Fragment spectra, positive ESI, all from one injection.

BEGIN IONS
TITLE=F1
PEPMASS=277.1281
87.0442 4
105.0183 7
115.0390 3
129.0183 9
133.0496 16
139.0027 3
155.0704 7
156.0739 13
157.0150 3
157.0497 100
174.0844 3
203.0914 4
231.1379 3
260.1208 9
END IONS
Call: Ion formula probably C12H21O7+. Another ion of the same compound would help confirm this. Retention 6.8 min.
Peaks:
- 105.0183: C3H5O4+
- 129.0183: C5H5O4+
- 133.0496: C5H9O4+
- 155.0704: C8H11O3+
- 157.0497: C7H9O4+

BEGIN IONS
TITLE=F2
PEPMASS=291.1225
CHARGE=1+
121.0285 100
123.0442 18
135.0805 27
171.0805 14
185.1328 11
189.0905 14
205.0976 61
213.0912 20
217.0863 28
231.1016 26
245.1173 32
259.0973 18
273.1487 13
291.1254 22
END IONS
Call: C16H19O5+; most likely C16H18O5 as [M+H]+. No structure assigned. Retention 6.9 min.
Peaks:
- 121.0285: C7H5O2+
- 123.0442: C7H7O2+
- 135.0805: C9H11O+
- 171.0805: C12H11O+
- 185.1328: C14H17+
- 189.0905: C12H13O2+
- 213.0912: C14H13O2+ (C2H6O3 lost)
- 217.0863: C13H13O3+ (C3H6O2 lost)
- 231.1016: C14H15O3+ (C2H4O2 lost)
- 245.1173: C15H17O3+ (CH2O2 lost)
- 259.0973: C15H15O4+ (CH4O lost)
- 291.1254: C16H19O5+ (precursor)

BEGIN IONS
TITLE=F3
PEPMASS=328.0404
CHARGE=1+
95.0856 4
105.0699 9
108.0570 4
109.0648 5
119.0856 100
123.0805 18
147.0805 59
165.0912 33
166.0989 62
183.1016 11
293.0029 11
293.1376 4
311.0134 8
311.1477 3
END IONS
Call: Tentative formulas, best first: C14H15ClNO4S+ (score 0.10, explains 90%). Mass differences fit H2O + NH3 to 293.0029. Small ions: 123.0805 C8H11O+, 119.0856 C9H11+, 105.0699 C8H9+. Retention 6.9 min.

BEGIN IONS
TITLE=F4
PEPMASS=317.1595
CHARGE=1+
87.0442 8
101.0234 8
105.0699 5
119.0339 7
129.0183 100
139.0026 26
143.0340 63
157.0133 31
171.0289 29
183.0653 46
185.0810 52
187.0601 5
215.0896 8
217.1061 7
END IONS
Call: C15H25O7+; most likely C15H24O7 as [M+H]+. No structure assigned. Retention 6.9 min.
Peaks:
- 87.0442: C4H7O2+
- 101.0234: C4H5O3+
- 105.0699: C8H9+
- 119.0339: C4H7O4+
- 129.0183: C5H5O4+
- 143.0340: C6H7O4+
- 157.0133: C6H5O5+
- 171.0289: C7H7O5+
- 183.0653: C9H11O4+
- 185.0810: C9H13O4+
- 187.0601: C8H11O5+

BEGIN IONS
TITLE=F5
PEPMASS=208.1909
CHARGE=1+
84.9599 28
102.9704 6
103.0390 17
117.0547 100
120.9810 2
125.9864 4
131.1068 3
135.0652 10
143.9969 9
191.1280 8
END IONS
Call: Ion formula probably C10H26NO3+. This scan alone may not settle the call. Much of the strong signal is not assigned to this ion. Retention 6.9 min.

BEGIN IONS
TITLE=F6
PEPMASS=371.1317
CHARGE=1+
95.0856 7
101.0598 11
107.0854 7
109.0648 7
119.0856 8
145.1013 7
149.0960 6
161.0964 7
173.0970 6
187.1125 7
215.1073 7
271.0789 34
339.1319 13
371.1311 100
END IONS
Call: C15H24NaO9+; most likely C15H24O9 as [M+Na]+. No structure assigned. Class: Carboxylic acids and derivatives. This scan alone may not settle the call. Retention 6.9 min.
Peaks:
- 95.0856: C7H11+
- 101.0598: C5H9O2+
- 107.0854: C8H11+
- 109.0648: C7H9O+
- 119.0856: C9H11+
- 145.1013: C11H13+
- 149.0960: C10H13O+
- 161.0964: C11H13O+
- 173.0970: C12H13O+
- 187.1125: C13H15O+
- 215.1073: C14H15O2+
- 271.0789: C10H16NaO7+
- 371.1311: C15H24NaO9+ (precursor)

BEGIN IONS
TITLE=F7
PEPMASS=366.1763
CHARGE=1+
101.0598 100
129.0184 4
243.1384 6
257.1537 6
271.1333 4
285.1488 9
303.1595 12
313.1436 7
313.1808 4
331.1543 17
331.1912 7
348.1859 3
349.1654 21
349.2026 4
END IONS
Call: Ion formula probably C15H28NO9+. Retention 6.9 min.
Peaks:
- 101.0598: C5H9O2+

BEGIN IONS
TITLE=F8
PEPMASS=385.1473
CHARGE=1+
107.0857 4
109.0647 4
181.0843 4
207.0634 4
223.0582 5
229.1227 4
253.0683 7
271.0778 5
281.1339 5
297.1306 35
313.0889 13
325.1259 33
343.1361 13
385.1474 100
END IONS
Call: C16H26NaO9+; most likely C16H26O9 as [M+Na]+. No structure assigned. Class: Carboxylic acids and derivatives. This scan alone may not settle the call. Retention 7.1 min.
Peaks:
- 107.0857: C8H11+
- 109.0647: C7H9O+
- 181.0843: C8H14NaO3+
- 207.0634: C9H12NaO4+
- 223.0582: C9H12NaO5+
- 229.1227: C15H17O2+
- 253.0683: C10H14NaO6+
- 297.1306: C13H22NaO6+ (C3H4O3 lost)
- 313.0889: C12H18NaO8+ (C4H8O lost)
- 325.1259: C14H22NaO7+ (C2H4O2 lost)
- 343.1361: C14H24NaO8+ (C2H2O lost)
- 385.1474: C16H26NaO9+ (precursor)

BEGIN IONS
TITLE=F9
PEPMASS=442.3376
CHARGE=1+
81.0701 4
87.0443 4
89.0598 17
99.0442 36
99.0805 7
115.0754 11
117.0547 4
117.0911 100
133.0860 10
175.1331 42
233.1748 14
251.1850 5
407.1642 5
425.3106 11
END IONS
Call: [M+NH4]+ of C21H44O8; a weak lead is PPG (7), CC(O)COC(C)COC(C)COC(C)COC(C)COC(C)COC(C)CO or something close to it. Retention 7.1 min.
Possible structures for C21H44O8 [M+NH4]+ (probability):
- PPG (7), CC(O)COC(C)COC(C)COC(C)COC(C)COC(C)COC(C)CO: 0.08
- OCCCOCCCOCCCOCCCOCCCOCCCOCCCO: 0.03
- not listed: 0.89
Peaks:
- 87.0443: C4H7O2+
- 89.0598: C4H9O2+
- 99.0442: C5H7O2+
- 99.0805: C6H11O+
- 115.0754: C6H11O2+
- 117.0547: C5H9O3+
- 117.0911: C6H13O2+
- 133.0860: C6H13O3+
- 175.1331: C9H19O3+
- 233.1748: C12H25O4+
- 251.1850: C12H27O5+
- 425.3106: C21H45O8+ (NH3 lost)

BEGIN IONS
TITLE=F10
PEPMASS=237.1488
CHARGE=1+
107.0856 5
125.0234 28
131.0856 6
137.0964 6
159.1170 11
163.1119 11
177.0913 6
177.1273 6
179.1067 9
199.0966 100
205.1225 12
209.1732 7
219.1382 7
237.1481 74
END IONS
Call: C14H21O3+; most likely C14H20O3 as [M+H]+. No structure assigned. Retention 7.2 min.

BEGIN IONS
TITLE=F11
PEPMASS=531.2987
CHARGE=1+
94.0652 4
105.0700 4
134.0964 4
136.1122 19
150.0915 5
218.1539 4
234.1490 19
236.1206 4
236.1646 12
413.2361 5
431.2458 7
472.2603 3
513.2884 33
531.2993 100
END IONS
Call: Tentative formulas, best first: C30H44ClN2O4+ (score 0.15, explains 100%). Mass differences fit H2O to 513.2884. Small ions: 150.0915 C9H12NO+, 136.1122 C9H14N+, 134.0964 C9H12N+, 105.0700 C8H9+, 94.0652 C6H8N+. Retention 7.3 min.

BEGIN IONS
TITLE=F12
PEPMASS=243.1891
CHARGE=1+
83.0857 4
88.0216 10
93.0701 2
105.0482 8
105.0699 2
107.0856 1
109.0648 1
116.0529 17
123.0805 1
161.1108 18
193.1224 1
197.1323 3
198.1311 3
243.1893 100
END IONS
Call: Tentative formulas, best first: C13H27N2S+ (score 0.59, explains 79%). Top candidate: [M+H]+ of C13H26N2S. If C13H27N2S+: peaks explained: 198.1311 C11H20NS+, 161.1108 C7H17N2S+, 116.0529 C5H10NS+, 107.0856 C8H11+, 105.0699 C8H9+, 105.0482 C3H9N2S+, 93.0701 C7H9+, 88.0216 C3H6NS+, 83.0857 C6H11+. Mass differences fit C2H7N to 198.1311. Retention 7.3 min.

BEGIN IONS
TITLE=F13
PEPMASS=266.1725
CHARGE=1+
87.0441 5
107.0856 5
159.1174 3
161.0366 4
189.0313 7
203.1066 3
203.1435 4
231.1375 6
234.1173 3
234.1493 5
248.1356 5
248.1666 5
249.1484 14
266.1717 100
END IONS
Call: Composition C13H25NNaO3+; not identified further. Another ion of the same compound would help confirm this. Retention 7.4 min.

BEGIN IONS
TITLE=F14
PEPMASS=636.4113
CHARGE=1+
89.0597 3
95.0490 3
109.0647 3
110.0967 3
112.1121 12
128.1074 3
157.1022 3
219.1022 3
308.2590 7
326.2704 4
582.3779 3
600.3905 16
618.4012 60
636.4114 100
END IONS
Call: Ion formula probably C35H58NO9+. This scan alone may not settle the call. Retention 7.4 min.
Peaks:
- 95.0490: C6H7O+
- 109.0647: C7H9O+
- 110.0967: C7H12N+
- 112.1121: C7H14N+
- 128.1074: C7H14NO+
- 157.1022: C12H13+
- 219.1022: C13H15O3+
- 308.2590: C19H34NO2+
- 326.2704: C19H36NO3+
- 582.3779: C35H52NO6+ (3 H2O lost)
- 600.3905: C35H54NO7+ (2 H2O lost)
- 618.4012: C35H56NO8+ (H2O lost)
- 636.4114: C35H58NO9+ (precursor)

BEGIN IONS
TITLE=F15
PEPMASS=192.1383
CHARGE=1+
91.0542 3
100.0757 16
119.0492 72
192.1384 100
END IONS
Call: Tentatively DEET, CCN(CC)C(=O)c1cccc(C)c1 (C12H17NO, [M+H]+). Class: Benzene and substituted derivatives. Retention 7.4 min.
Possible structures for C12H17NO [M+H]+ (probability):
- DEET, CCN(CC)C(=O)c1cccc(C)c1: 0.69
- not listed: 0.31
Peaks:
- 100.0757: C5H10NO+ (C7H8 lost)
- 119.0492: C8H7O+ (C4H11N lost)
- 192.1384: C12H18NO+ (precursor)

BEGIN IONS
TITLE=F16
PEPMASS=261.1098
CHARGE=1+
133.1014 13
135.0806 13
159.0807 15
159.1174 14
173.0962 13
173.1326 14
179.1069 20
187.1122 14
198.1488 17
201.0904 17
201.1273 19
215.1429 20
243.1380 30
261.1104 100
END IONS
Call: C13H18NaO4+; most likely C13H18O4 as [M+Na]+. No structure assigned. Retention 7.4 min.
Peaks:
- 133.1014: C10H13+
- 135.0806: C9H11O+
- 159.0807: C11H11O+
- 159.1174: C12H15+
- 173.0962: C12H13O+ (CH5NaO3 lost)
- 179.1069: C11H15O2+ (C2H3NaO2 lost)
- 187.1122: C13H15O+ (H3NaO3 lost)
- 201.0904: C13H13O2+ (H5NaO2 lost)
- 261.1104: C13H18NaO4+ (precursor)

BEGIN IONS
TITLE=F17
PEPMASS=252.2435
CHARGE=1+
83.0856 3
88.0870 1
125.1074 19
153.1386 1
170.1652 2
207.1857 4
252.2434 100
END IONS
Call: Tentatively 2,3-dicyclohexyl-1,1-dimethylguanidine, CN(C)C(=NC1CCCCC1)NC1CCCCC1 (C15H29N3, [M+H]+). Class: Organonitrogen compounds. Retention 7.5 min.
Possible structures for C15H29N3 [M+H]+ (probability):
- 2,3-dicyclohexyl-1,1-dimethylguanidine, CN(C)C(=NC1CCCCC1)NC1CCCCC1: 0.51
- not listed: 0.49
Peaks:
- 83.0856: C6H11+
- 125.1074: C7H13N2+
- 153.1386: C9H17N2+ (C6H13N lost)
- 170.1652: C9H20N3+ (C6H10 lost)
- 207.1857: C13H23N2+ (C2H7N lost)
- 252.2434: C15H30N3+ (precursor)

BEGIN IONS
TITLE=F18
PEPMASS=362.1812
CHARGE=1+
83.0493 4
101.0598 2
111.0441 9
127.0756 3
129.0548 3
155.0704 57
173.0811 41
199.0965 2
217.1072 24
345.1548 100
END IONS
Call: Tentatively 1,4,11,14-tetraoxacycloicosane-5,10,15,20-tetrone, O=C1CCCCC(=O)OCCOC(=O)CCCCC(=O)OCCO1 (C16H24O8, [M+NH4]+). Class: Carboxylic acids and derivatives. Retention 7.5 min.
Possible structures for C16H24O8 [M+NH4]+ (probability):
- 1,4,11,14-tetraoxacycloicosane-5,10,15,20-tetrone, O=C1CCCCC(=O)OCCOC(=O)CCCCC(=O)OCCO1: 0.54
- 1,6,11,16-tetraoxacycloicosane-2,5,12,15-tetrone, O=C1CCC(=O)OCCCCOC(=O)CCC(=O)OCCCCO1: 0.03
- not listed: 0.43
Peaks:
- 111.0441: C6H7O2+
- 155.0704: C8H11O3+
- 173.0811: C8H13O4+
- 217.1072: C10H17O5+
- 345.1548: C16H25O8+ (NH3 lost)

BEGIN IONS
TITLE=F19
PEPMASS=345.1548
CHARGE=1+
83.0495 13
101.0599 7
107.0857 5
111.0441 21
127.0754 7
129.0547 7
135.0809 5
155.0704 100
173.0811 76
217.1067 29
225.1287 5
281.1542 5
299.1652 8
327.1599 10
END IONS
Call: The ion at 173.0811 would be the monomer if this is a proton-bound dimer. Tentative formulas, best first: C16H25O8+ (score 0.70, explains 78%). Top candidate: [M+H]+ of C16H24O8. If C16H25O8+: fragment formulas: 217.1067 C10H17O5+, 173.0811 C8H13O4+, 155.0704 C8H11O3+, 135.0809 C9H11O+, 129.0547 C6H9O3+, 127.0754 C7H11O2+, 111.0441 C6H7O2+, 107.0857 C8H11+, 101.0599 C5H9O2+, 83.0495 C5H7O+. Retention 7.5 min.

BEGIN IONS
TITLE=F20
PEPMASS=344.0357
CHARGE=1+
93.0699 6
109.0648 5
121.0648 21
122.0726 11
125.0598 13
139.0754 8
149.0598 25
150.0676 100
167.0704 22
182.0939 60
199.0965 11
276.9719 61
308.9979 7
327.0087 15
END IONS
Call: Tentative formulas, best first: C14H15ClNO5S+ (score 0.38, explains 96%). Mass differences fit NH3 to 327.0087. Small ions: 125.0598 C7H9O2+, 121.0648 C8H9O+, 109.0648 C7H9O+, 93.0699 C7H9+. Retention 7.6 min.

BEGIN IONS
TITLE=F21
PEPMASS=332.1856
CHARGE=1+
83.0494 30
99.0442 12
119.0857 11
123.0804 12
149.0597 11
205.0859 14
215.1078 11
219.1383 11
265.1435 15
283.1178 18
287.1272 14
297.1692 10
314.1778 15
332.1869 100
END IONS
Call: Ion formula probably C19H26NO4+. This scan alone may not settle the call. Retention 7.6 min.
Peaks:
- 83.0494: C5H7O+
- 99.0442: C5H7O2+
- 119.0857: C9H11+
- 123.0804: C8H11O+
- 149.0597: C9H9O2+
- 205.0859: C12H13O3+
- 215.1078: C14H15O2+
- 219.1383: C14H19O2+
- 265.1435: C15H21O4+ (C4H5N lost)
- 287.1272: C17H19O4+ (C2H7N lost)
- 332.1869: C19H26NO4+ (precursor)

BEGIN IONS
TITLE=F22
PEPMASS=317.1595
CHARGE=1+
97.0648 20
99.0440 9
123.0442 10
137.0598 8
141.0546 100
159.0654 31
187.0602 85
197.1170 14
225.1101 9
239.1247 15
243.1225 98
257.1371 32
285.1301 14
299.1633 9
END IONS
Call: C15H25O7+; most likely C15H24O7 as [M+H]+. No structure assigned. Retention 7.7 min.
Peaks:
- 97.0648: C6H9O+
- 99.0440: C5H7O2+
- 123.0442: C7H7O2+
- 137.0598: C8H9O2+
- 141.0546: C7H9O3+
- 159.0654: C7H11O4+
- 187.0602: C8H11O5+
- 197.1170: C11H17O3+
- 243.1225: C12H19O5+ (C3H6O2 lost)

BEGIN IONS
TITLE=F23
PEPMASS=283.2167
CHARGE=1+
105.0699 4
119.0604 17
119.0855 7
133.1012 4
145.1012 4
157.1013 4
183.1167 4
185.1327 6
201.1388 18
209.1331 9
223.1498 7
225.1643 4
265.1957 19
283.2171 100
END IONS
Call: C19H27N2+; most likely C19H26N2 as [M+H]+. No structure assigned. This scan alone may not settle the call. Retention 7.7 min.
Peaks:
- 105.0699: C8H9+
- 119.0604: C7H7N2+
- 119.0855: C9H11+
- 133.1012: C10H13+
- 145.1012: C11H13+
- 157.1013: C12H13+
- 183.1167: C14H15+
- 185.1327: C14H17+ (C5H10N2 lost)
- 201.1388: C13H17N2+ (C6H10 lost)
- 209.1331: C16H17+ (C3H10N2 lost)
- 225.1643: C17H21+ (C2H6N2 lost)
- 283.2171: C19H27N2+ (precursor)

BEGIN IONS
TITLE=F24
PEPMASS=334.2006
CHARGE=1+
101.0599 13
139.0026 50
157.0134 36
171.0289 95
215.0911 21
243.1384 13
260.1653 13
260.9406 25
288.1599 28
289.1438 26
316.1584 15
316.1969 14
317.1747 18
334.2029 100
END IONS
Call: Ion formula probably C19H28NO4+. This scan alone may not settle the call. Retention 7.8 min.

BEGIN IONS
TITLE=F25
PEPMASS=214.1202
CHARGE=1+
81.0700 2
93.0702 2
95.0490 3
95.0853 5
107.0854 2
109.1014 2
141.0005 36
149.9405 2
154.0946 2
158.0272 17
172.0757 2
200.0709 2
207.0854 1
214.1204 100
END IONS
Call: Small ions: 109.1014 C8H13+, 107.0854 C8H11+, 95.0853 C7H11+, 95.0490 C6H7O+, 81.0700 C6H9+. Retention 7.8 min.

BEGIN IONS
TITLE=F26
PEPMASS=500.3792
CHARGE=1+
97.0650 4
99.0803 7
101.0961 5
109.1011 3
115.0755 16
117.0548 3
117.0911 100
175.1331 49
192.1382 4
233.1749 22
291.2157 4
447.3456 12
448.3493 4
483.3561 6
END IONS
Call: [M+NH4]+ of C24H50O9, probably PPG (8), CC(O)COC(C)COC(C)COC(C)COC(C)COC(C)COC(C)COC(C)CO. Class: Organooxygen compounds. Retention 7.8 min.
Possible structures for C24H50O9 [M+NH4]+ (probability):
- PPG (8), CC(O)COC(C)COC(C)COC(C)COC(C)COC(C)COC(C)COC(C)CO: 0.75
- OCCCOCCCOCCCOCCCOCCCOCCCOCCCOCCCO: 0.05
- CC(O)COC(C)COC(C)COC(C)COCC(C)OCC(C)OCC(C)OCC(C)O: 0.04
- not listed: 0.16
Peaks:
- 99.0803: C6H11O+
- 101.0961: C6H13O+
- 115.0755: C6H11O2+
- 117.0911: C6H13O2+
- 175.1331: C9H19O3+
- 192.1382: C12H18NO+
- 233.1749: C12H25O4+

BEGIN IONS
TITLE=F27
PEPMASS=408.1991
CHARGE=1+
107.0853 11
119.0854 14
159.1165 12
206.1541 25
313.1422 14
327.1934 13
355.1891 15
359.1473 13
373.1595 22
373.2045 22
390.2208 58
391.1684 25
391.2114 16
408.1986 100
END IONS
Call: C19H31NNaO7+; most likely C19H31NO7 as [M+Na]+. No structure assigned. Another ion of the same compound would help confirm this. Retention 7.8 min.
Peaks:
- 107.0853: C8H11+
- 119.0854: C9H11+
- 159.1165: C12H15+
- 206.1541: C13H20NO+
- 408.1986: C19H31NNaO7+ (precursor)

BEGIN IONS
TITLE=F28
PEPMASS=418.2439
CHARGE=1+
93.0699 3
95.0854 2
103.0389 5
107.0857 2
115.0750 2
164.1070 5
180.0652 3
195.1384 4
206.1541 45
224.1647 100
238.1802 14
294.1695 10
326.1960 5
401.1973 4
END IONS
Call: Ion formula probably C20H36NO8+. Retention 7.9 min.
Peaks:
- 103.0389: C4H7O3+
- 164.1070: C10H14NO+
- 195.1384: C12H19O2+
- 206.1541: C13H20NO+
- 224.1647: C13H22NO2+
- 238.1802: C14H24NO2+
- 326.1960: C17H28NO5+ (C3H8O3 lost)

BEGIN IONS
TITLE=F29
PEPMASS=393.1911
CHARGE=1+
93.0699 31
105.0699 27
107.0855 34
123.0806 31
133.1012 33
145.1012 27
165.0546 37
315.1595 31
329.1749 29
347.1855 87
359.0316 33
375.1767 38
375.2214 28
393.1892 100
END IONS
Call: C21H29O7+; most likely C21H28O7 as [M+H]+. No structure assigned. Class: Prenol lipids. Retention 7.9 min.
Peaks:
- 93.0699: C7H9+
- 105.0699: C8H9+
- 107.0855: C8H11+
- 123.0806: C8H11O+
- 133.1012: C10H13+
- 145.1012: C11H13+
- 165.0546: C9H9O3+
- 315.1595: C19H23O4+ (C2H6O3 lost)
- 329.1749: C20H25O4+ (CH2O2 + H2O lost)
- 347.1855: C20H27O5+ (CH2O2 lost)
- 393.1892: C21H29O7+ (precursor)

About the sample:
Species named by the depositors: Coral reef
Material: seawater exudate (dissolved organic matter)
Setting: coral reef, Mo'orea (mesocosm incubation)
Dataset: IIN - Coral Reef Metabolites Moorea
Repository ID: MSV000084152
